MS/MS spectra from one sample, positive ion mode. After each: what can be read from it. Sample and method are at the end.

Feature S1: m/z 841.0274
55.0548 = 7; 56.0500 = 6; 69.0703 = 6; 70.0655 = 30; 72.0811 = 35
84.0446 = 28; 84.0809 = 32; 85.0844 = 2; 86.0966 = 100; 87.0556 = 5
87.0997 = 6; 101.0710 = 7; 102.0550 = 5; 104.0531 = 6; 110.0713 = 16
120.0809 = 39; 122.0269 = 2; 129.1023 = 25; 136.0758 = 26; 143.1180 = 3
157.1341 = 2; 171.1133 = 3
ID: Fragments with one fitting formula: 136.0758 C8H10NO+, 129.1023 C6H13N2O+, 120.0809 C8H10N+, 110.0713 C5H8N3+, 102.0550 C4H8NO2+, 101.0710 C4H9N2O+, 87.0556 C3H7N2O+, 86.0966 C5H12N+, 84.0809 C5H10N+, 84.0446 C4H6NO+, 72.0811 C4H10N+, 70.0655 C4H8N+, 69.0703 C5H9+, 56.0500 C3H6N+, 55.0548 C4H7+. Often a marker: 136.0758 (tyrosine immonium), 120.0809 (phenylalanine immonium), 110.0713 (histidine immonium); isomers are possible. Formula: undetermined. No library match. Observed at 299 s.

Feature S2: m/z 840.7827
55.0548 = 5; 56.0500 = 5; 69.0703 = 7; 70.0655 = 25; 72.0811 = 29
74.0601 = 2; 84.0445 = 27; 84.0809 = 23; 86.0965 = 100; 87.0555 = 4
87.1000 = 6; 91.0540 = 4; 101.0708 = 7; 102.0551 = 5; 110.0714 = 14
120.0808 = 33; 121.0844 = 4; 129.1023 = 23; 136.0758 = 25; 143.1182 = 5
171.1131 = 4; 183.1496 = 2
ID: Fragments with one fitting formula: 136.0758 C8H10NO+, 129.1023 C6H13N2O+, 120.0808 C8H10N+, 110.0714 C5H8N3+, 102.0551 C4H8NO2+, 101.0708 C4H9N2O+, 86.0965 C5H12N+, 84.0809 C5H10N+, 84.0445 C4H6NO+, 72.0811 C4H10N+, 70.0655 C4H8N+, 69.0703 C5H9+, 56.0500 C3H6N+. Often a marker: 136.0758 (tyrosine immonium), 120.0808 (phenylalanine immonium), 86.0965 (leucine or isoleucine immonium); isomers are possible. Formula: undetermined. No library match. Observed at 297 s.

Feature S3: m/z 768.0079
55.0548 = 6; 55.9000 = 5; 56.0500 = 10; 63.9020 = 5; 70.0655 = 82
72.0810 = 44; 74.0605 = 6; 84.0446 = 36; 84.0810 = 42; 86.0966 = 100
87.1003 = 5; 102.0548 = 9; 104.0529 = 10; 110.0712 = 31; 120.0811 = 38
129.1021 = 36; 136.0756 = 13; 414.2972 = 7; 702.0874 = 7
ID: Fragments with one fitting formula: 136.0756 C8H10NO+, 129.1021 C6H13N2O+, 120.0811 C8H10N+, 110.0712 C5H8N3+, 102.0548 C4H8NO2+, 86.0966 C5H12N+, 84.0810 C5H10N+, 84.0446 C4H6NO+, 74.0605 C3H8NO+, 72.0810 C4H10N+, 70.0655 C4H8N+, 56.0500 C3H6N+, 55.0548 C4H7+. Often a marker: 120.0811 (phenylalanine immonium), 110.0712 (histidine immonium), 86.0966 (leucine or isoleucine immonium); isomers are possible. Formula: undetermined. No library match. Observed at 296 s.

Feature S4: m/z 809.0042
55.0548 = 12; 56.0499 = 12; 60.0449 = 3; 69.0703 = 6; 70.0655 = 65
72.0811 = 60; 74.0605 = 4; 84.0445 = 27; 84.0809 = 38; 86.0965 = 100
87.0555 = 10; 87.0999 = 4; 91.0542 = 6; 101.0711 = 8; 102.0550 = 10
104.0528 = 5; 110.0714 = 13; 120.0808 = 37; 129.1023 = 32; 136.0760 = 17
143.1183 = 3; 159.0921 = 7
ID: Fragments with one fitting formula: 159.0921 C10H11N2+, 136.0760 C8H10NO+, 129.1023 C6H13N2O+, 120.0808 C8H10N+, 110.0714 C5H8N3+, 102.0550 C4H8NO2+, 101.0711 C4H9N2O+, 91.0542 C7H7+, 87.0555 C3H7N2O+, 86.0965 C5H12N+, 84.0809 C5H10N+, 84.0445 C4H6NO+, 72.0811 C4H10N+, 70.0655 C4H8N+, 69.0703 C5H9+, 56.0499 C3H6N+, 55.0548 C4H7+. Often a marker: 136.0760 (tyrosine immonium), 120.0808 (phenylalanine immonium), 86.0965 (leucine or isoleucine immonium); isomers are possible. Formula: undetermined. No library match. Observed at 278 s.

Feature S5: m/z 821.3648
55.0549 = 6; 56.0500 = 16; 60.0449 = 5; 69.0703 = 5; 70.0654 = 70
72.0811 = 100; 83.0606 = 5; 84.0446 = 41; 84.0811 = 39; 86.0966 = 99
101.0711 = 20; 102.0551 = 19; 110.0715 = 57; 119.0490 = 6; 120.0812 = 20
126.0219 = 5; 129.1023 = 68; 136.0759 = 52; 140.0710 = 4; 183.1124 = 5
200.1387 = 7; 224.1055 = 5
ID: Fragments with one fitting formula: 136.0759 C8H10NO+, 129.1023 C6H13N2O+, 120.0812 C8H10N+, 110.0715 C5H8N3+, 102.0551 C4H8NO2+, 101.0711 C4H9N2O+, 86.0966 C5H12N+, 84.0811 C5H10N+, 84.0446 C4H6NO+, 83.0606 C4H7N2+, 72.0811 C4H10N+, 70.0654 C4H8N+, 69.0703 C5H9+, 60.0449 C2H6NO+, 56.0500 C3H6N+, 55.0549 C4H7+. Often a marker: 136.0759 (tyrosine immonium), 120.0812 (phenylalanine immonium), 110.0715 (histidine immonium); isomers are possible. Formula: undetermined. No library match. Observed at 232 s.

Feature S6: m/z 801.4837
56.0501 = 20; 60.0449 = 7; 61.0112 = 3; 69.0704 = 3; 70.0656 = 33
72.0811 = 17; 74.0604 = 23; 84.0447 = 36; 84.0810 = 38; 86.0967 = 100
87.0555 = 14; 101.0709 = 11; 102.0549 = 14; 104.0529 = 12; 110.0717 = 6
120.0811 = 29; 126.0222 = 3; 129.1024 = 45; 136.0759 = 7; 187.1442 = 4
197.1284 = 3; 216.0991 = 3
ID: Fragments with one fitting formula: 136.0759 C8H10NO+, 129.1024 C6H13N2O+, 120.0811 C8H10N+, 110.0717 C5H8N3+, 102.0549 C4H8NO2+, 101.0709 C4H9N2O+, 87.0555 C3H7N2O+, 86.0967 C5H12N+, 84.0810 C5H10N+, 84.0447 C4H6NO+, 74.0604 C3H8NO+, 72.0811 C4H10N+, 70.0656 C4H8N+, 60.0449 C2H6NO+, 56.0501 C3H6N+. Often a marker: 120.0811 (phenylalanine immonium), 86.0967 (leucine or isoleucine immonium), 84.0810 (lysine or pipecolate immonium); isomers are possible. Formula: undetermined. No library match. Observed at 242 s.

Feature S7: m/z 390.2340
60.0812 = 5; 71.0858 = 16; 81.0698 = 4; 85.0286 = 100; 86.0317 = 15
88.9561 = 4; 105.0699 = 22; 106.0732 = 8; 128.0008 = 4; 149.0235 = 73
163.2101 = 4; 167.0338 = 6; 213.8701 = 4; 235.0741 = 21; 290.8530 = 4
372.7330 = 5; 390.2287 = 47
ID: Fragments with one fitting formula: 105.0699 C8H9+, 85.0286 C4H5O2+, 71.0858 C5H11+. Often a marker: 85.0286 (the acylcarnitine marker); isomers are possible. Formula: undetermined. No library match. Observed at 317 s.

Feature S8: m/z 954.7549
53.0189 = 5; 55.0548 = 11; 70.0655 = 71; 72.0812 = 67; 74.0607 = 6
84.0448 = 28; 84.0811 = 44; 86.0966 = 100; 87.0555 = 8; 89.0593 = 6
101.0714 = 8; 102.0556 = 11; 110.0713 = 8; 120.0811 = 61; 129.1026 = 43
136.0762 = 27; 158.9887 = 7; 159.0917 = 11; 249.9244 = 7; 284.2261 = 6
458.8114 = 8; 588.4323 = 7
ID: Fragments with one fitting formula: 159.0917 C10H11N2+, 136.0762 C8H10NO+, 129.1026 C6H13N2O+, 120.0811 C8H10N+, 110.0713 C5H8N3+, 102.0556 C4H8NO2+, 101.0714 C4H9N2O+, 89.0593 C4H9O2+, 87.0555 C3H7N2O+, 86.0966 C5H12N+, 84.0811 C5H10N+, 84.0448 C4H6NO+, 74.0607 C3H8NO+, 72.0812 C4H10N+, 70.0655 C4H8N+, 55.0548 C4H7+. Often a marker: 136.0762 (tyrosine immonium), 120.0811 (phenylalanine immonium), 86.0966 (leucine or isoleucine immonium); isomers are possible. Formula: undetermined. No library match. Observed at 333 s.

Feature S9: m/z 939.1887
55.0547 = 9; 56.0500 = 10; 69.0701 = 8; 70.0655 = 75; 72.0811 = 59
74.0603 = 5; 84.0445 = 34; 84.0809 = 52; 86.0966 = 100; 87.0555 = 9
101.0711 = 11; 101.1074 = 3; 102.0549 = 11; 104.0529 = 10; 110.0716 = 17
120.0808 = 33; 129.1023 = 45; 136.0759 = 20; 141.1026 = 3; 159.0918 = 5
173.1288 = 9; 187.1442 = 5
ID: Fragments with one fitting formula: 173.1288 C8H17N2O2+, 136.0759 C8H10NO+, 129.1023 C6H13N2O+, 120.0808 C8H10N+, 110.0716 C5H8N3+, 102.0549 C4H8NO2+, 101.0711 C4H9N2O+, 87.0555 C3H7N2O+, 86.0966 C5H12N+, 84.0809 C5H10N+, 84.0445 C4H6NO+, 72.0811 C4H10N+, 70.0655 C4H8N+, 69.0701 C5H9+, 56.0500 C3H6N+, 55.0547 C4H7+. Often a marker: 136.0759 (tyrosine immonium), 120.0808 (phenylalanine immonium), 110.0716 (histidine immonium); isomers are possible. Formula: undetermined. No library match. Observed at 279 s.

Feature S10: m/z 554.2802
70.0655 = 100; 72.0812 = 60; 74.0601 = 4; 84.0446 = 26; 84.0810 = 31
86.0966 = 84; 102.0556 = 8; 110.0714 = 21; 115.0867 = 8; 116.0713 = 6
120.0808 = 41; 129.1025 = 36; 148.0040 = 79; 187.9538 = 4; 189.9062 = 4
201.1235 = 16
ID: Fragments with one fitting formula: 129.1025 C6H13N2O+, 120.0808 C8H10N+, 116.0713 C5H10NO2+, 115.0867 C5H11N2O+, 110.0714 C5H8N3+, 102.0556 C4H8NO2+, 86.0966 C5H12N+, 84.0810 C5H10N+, 84.0446 C4H6NO+, 72.0812 C4H10N+, 70.0655 C4H8N+. Often a marker: 120.0808 (phenylalanine immonium), 110.0714 (histidine immonium), 86.0966 (leucine or isoleucine immonium); isomers are possible. Formula: undetermined. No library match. Observed at 204 s.

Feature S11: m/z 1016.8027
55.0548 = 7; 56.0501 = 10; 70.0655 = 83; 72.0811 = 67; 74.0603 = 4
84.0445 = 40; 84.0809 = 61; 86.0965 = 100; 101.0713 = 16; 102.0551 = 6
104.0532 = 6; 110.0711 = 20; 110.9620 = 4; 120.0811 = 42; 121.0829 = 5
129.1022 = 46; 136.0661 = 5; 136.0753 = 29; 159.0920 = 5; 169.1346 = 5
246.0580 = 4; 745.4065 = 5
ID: Fragments with one fitting formula: 159.0920 C10H11N2+, 129.1022 C6H13N2O+, 120.0811 C8H10N+, 110.0711 C5H8N3+, 102.0551 C4H8NO2+, 101.0713 C4H9N2O+, 86.0965 C5H12N+, 84.0809 C5H10N+, 84.0445 C4H6NO+, 72.0811 C4H10N+, 70.0655 C4H8N+, 56.0501 C3H6N+, 55.0548 C4H7+. Often a marker: 120.0811 (phenylalanine immonium), 110.0711 (histidine immonium), 86.0965 (leucine or isoleucine immonium); isomers are possible. Formula: undetermined. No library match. Observed at 281 s.
